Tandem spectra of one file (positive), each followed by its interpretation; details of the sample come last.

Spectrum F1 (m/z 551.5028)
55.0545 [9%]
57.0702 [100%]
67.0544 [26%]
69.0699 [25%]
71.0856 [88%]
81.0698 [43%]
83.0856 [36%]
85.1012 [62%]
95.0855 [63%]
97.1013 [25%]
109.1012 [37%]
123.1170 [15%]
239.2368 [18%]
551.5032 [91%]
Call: Peaks explained: 71.0856 C5H11+, 57.0702 C4H9+. Ion formula probably C35H67O4+. Elutes at 8.8 min.

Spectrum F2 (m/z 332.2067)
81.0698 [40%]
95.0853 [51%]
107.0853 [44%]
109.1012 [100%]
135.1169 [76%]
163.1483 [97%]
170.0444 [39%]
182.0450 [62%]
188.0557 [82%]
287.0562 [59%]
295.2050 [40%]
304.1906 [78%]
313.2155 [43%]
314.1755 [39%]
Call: Ion formula probably C16H30NO6+. A better scan would help confirm this. Confidence 0.79. Elutes at 8.9 min.

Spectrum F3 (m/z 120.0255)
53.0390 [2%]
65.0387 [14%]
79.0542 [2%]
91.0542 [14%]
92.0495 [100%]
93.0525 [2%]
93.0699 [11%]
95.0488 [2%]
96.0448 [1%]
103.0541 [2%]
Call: Not annotated. Elutes at 8.9 min.

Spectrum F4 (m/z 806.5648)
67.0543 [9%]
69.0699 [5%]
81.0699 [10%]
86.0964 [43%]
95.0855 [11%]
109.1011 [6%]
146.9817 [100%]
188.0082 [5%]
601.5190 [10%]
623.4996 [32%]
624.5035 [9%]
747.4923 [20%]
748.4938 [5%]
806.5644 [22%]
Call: Mass differences fit C3H9N to 747.4923. Main product ions: 747.4923 C41H73NaO8P+, 146.9817 C2H5NaO4P+, 95.0855 C7H11+, 86.0964 C5H12N+. Ion C44H82NNaO8P+, likely [M+Na]+ of C44H82NO8P; structure open. Likely class: Glycerophospholipids. Confidence 0.84. Elutes at 8.9 min.

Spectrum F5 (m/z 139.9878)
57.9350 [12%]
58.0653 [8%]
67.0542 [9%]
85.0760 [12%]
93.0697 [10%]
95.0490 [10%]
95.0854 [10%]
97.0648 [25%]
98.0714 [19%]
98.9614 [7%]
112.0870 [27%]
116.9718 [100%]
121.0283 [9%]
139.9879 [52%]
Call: Unassigned. Elutes at 9.0 min.

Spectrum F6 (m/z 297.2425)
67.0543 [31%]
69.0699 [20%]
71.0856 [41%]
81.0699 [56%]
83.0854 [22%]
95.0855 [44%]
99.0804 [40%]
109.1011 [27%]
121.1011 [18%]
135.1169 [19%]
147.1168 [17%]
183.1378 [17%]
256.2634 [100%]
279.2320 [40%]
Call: Mass differences fit H2O to 279.2320. Main product ions: 95.0855 C7H11+, 81.0699 C6H9+. Ion formula C18H33O3+; adduct and structure open. Confidence 1.00. Elutes at 9.0 min.

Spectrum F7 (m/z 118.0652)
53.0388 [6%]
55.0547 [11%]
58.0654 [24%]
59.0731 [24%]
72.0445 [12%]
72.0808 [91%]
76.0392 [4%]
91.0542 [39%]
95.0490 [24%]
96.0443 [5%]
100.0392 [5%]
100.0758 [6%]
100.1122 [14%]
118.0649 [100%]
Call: Mass differences fit HCN to 91.0542. Fragment formulas: 91.0542 C7H7+, 53.0388 C4H5+. Ion formula probably C8H8N+. Elutes at 9.0 min.

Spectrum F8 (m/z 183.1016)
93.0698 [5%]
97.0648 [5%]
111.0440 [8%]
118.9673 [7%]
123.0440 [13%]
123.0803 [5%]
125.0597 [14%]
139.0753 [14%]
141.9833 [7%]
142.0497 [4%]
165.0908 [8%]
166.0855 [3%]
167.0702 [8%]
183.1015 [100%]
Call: Mass differences fit H2O to 165.0908, C2H4O2 to 123.0803. Fragments: 139.0753 C8H11O2+, 125.0597 C7H9O2+. Ion C10H15O3+, likely [M+H]+ of C10H14O3; structure open. Confidence 0.82. Elutes at 9.0 min.

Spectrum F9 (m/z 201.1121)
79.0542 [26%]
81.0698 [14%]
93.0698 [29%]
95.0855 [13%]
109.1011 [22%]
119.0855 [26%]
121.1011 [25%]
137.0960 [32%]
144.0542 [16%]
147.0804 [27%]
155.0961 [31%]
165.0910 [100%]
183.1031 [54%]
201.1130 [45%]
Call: Mass differences fit 2 H2O to 165.0910, 3 H2O to 147.0804, CH2O2 + H2O to 137.0960. Peaks explained: 165.0910 C10H13O2+, 147.0804 C10H11O+, 137.0960 C9H13O+, 93.0698 C7H9+. Ion C10H17O4+, likely [M+H]+ of C10H16O4; structure open. Confidence 0.88. Elutes at 9.0 min.

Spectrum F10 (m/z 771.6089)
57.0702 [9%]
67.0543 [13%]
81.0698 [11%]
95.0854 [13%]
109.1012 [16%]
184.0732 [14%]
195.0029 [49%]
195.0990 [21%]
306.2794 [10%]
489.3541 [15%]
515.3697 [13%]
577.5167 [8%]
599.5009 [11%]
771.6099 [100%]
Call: Assigned ions: 489.3541 C28H50NaO5+, 195.0990 C9H16NaO3+, 109.1012 C8H13+. Ion formula probably C46H84NaO7+. Confidence 0.52. Elutes at 9.0 min.

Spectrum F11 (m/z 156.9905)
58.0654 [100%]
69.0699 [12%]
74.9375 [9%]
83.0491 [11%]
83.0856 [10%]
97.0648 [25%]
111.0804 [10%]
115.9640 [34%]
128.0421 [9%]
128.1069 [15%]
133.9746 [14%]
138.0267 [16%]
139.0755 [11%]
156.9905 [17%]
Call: No annotation. Elutes at 9.0 min.

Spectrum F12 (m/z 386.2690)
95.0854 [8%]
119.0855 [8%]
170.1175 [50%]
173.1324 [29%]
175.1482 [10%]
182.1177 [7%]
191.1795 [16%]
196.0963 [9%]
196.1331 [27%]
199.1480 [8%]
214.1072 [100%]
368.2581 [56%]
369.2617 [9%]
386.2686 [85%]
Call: Mass differences fit H2O to 368.2581. Fragments: 368.2581 C24H34NO2+, 173.1324 C13H17+, 170.1175 C9H16NO2+. Ion C24H36NO3+, likely [M+H]+ of C24H35NO3; structure open. Confidence 0.92. Elutes at 9.0 min.

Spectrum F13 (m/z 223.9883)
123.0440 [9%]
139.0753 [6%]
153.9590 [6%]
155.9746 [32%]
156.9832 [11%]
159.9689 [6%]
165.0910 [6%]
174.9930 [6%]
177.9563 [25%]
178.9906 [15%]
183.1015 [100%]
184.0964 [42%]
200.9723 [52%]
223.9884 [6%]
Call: Likely inorganic or metal-containing ion. A better scan would help confirm this. Confidence 0.78. Elutes at 9.0 min.

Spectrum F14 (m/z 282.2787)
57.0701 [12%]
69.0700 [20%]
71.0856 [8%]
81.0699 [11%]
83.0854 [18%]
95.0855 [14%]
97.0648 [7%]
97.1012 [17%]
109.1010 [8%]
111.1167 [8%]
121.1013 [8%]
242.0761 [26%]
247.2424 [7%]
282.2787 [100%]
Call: Mass differences fit H2O + NH3 to 247.2424. Peaks explained: 97.1012 C7H13+, 83.0854 C6H11+, 69.0700 C5H9+. Ion formula C18H36NO+; adduct and structure open. Likely class: Fatty Acyls. Confidence 0.99. Elutes at 9.0 min.

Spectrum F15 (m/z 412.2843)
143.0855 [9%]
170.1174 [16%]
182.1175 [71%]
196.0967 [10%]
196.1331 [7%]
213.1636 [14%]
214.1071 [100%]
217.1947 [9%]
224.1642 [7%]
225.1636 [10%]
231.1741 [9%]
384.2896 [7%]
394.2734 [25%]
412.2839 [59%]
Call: Mass differences fit H2O to 394.2734. Fragments: 394.2734 C26H36NO2+, 182.1175 C10H16NO2+. Ion formula C26H38NO3+; adduct and structure open. Confidence 0.99. Elutes at 9.1 min.

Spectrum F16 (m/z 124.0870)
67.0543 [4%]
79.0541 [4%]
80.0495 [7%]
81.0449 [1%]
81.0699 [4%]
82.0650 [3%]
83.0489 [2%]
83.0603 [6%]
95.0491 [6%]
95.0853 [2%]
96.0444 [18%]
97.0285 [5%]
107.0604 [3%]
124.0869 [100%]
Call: Mass differences fit NH3 to 107.0604. Peaks explained: 83.0603 C4H7N2+, 80.0495 C5H6N+, 67.0543 C5H7+. Ion formula C6H10N3+; adduct and structure open. Elutes at 9.1 min.

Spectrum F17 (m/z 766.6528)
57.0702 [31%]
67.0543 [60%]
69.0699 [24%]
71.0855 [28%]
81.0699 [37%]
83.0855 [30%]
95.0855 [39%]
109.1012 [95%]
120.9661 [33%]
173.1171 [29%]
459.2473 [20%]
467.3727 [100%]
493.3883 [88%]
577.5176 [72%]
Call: Ion formula probably C46H88NO7+. Elutes at 9.1 min.

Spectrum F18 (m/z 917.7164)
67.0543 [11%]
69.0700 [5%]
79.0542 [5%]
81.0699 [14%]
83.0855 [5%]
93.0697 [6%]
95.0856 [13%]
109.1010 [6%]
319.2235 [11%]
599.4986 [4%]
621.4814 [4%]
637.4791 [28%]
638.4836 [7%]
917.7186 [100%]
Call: Peaks explained: 637.4791 C39H66NaO5+, 95.0856 C7H11+, 81.0699 C6H9+, 67.0543 C5H7+. Ion C57H98NaO7+, likely [M+Na]+ of C57H98O7; structure open. Confidence 0.71. Elutes at 9.1 min.

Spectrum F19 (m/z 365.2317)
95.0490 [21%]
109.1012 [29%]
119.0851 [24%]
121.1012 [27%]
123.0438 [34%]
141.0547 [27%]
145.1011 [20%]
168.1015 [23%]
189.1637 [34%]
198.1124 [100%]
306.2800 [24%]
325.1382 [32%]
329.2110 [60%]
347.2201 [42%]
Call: Mass differences fit H2O to 347.2201, 2 H2O to 329.2110. Fragments: 329.2110 C21H29O3+, 123.0438 C7H7O2+. Ion C21H33O5+, likely [M+H]+ of C21H32O5; structure open. Confidence 0.95. Elutes at 9.1 min.

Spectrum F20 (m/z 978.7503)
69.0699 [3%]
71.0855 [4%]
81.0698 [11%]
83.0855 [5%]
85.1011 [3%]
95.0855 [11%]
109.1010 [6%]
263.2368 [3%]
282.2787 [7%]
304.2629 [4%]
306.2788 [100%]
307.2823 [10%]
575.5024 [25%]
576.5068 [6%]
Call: Ion C57H105NO9P+, likely [M+H]+ of C57H104NO9P; structure open. Likely class: Glycerophospholipids. A better scan would help confirm this. Confidence 0.89. Elutes at 9.1 min.
Candidates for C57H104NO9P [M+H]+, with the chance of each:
CCCCCC=CCC=CCCCCCCCC(=O)NCCOP(=O)(O)OCC(COC(=O)CCCCCCCCCCCCCCC)OC(=O)CCCCCCCC=CCC=CCCCCC 0.30
CCCCCC=CCC=CCCCCCCCC(=O)NCCOP(=O)(O)OCC(COC(=O)CCCCCCCC=CCC=CCCCCC)OC(=O)CCCCCCCCCCCCCCC 0.20
other 0.50

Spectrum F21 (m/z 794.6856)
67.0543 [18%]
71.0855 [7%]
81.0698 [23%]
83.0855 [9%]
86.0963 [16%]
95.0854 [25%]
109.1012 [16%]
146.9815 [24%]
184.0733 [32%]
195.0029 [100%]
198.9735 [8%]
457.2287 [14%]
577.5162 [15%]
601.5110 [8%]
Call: Small ions: 109.1012 C8H13+, 95.0854 C7H11+, 86.0963 C5H12N+, 83.0855 C6H11+, 81.0698 C6H9+, 71.0855 C5H11+, 67.0543 C5H7+. Elutes at 9.1 min.

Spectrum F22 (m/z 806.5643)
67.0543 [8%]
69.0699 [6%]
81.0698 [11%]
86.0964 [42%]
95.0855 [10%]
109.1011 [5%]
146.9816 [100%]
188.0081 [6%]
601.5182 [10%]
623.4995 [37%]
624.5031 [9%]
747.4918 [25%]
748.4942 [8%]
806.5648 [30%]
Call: Mass differences fit C3H9N to 747.4918. Peaks explained: 747.4918 C41H73NaO8P+, 146.9816 C2H5NaO4P+, 86.0964 C5H12N+, 81.0698 C6H9+. Ion C44H82NNaO8P+, likely [M+Na]+ of C44H82NO8P; structure open. Likely class: Glycerophospholipids. Confidence 0.84. Elutes at 9.1 min.

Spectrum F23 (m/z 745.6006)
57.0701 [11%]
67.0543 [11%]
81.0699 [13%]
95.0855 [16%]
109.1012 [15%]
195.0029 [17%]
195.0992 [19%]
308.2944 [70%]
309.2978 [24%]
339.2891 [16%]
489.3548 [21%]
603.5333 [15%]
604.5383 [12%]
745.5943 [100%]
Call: Small ions: 109.1012 C8H13+, 95.0855 C7H11+, 81.0699 C6H9+, 67.0543 C5H7+, 57.0701 C4H9+. Elutes at 9.1 min.

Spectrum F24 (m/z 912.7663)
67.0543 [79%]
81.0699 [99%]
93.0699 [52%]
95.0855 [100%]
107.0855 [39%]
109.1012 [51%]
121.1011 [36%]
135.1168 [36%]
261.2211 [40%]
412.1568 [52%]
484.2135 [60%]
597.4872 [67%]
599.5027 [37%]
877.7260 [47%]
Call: Peaks explained: 597.4872 C39H65O4+, 95.0855 C7H11+, 81.0699 C6H9+, 67.0543 C5H7+. Ion formula probably C57H102NO7+. Elutes at 9.2 min.

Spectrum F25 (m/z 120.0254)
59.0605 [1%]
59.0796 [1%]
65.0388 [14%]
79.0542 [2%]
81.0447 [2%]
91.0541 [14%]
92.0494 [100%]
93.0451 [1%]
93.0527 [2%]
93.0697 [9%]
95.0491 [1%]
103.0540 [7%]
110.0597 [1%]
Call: Unassigned. Elutes at 9.2 min.

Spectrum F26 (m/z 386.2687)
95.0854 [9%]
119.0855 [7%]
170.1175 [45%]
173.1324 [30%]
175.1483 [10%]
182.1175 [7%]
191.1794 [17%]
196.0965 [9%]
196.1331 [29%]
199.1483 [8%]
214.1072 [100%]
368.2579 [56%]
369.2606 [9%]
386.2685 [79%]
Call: Mass differences fit H2O to 368.2579. Fragment formulas: 368.2579 C24H34NO2+, 170.1175 C9H16NO2+. Ion C24H36NO3+, likely [M+H]+ of C24H35NO3; structure open. Confidence 0.92. Elutes at 9.2 min.

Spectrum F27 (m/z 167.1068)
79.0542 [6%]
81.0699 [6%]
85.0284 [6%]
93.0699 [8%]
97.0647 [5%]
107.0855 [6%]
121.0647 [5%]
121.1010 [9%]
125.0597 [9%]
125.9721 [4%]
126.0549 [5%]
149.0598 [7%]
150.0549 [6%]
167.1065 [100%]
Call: Mass differences fit C3H6 to 125.0597, CH2O2 to 121.1010, C2H6O to 121.0647, C2H4O2 to 107.0855. Small ions: 125.0597 C7H9O2+, 121.1010 C9H13+, 107.0855 C8H11+, 97.0647 C6H9O+, 93.0699 C7H9+, 85.0284 C4H5O2+, 81.0699 C6H9+, 79.0542 C6H7+. Elutes at 9.2 min.

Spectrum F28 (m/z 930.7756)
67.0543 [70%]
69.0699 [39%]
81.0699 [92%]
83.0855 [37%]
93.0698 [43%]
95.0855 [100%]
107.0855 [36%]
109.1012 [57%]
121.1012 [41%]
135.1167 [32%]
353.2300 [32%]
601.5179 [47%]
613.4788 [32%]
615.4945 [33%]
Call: Assigned ions: 109.1012 C8H13+, 95.0855 C7H11+, 81.0699 C6H9+, 67.0543 C5H7+. Ion C57H104NO8+, likely [M+NH4]+ of C57H100O8; structure open. Confidence 0.86. Elutes at 9.2 min.

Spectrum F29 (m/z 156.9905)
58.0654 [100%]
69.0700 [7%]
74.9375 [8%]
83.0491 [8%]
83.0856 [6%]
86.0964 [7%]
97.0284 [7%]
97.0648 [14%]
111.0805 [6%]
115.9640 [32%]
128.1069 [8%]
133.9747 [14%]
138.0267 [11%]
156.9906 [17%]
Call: Unassigned. Elutes at 9.2 min.

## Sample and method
Mass spectrometer: Q Exactive
Method: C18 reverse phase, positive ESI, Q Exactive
Run type: blank
Project: Chemical and Genetic Fungal Diversity
Keywords: LCMS, ALTERNARIA
MassIVE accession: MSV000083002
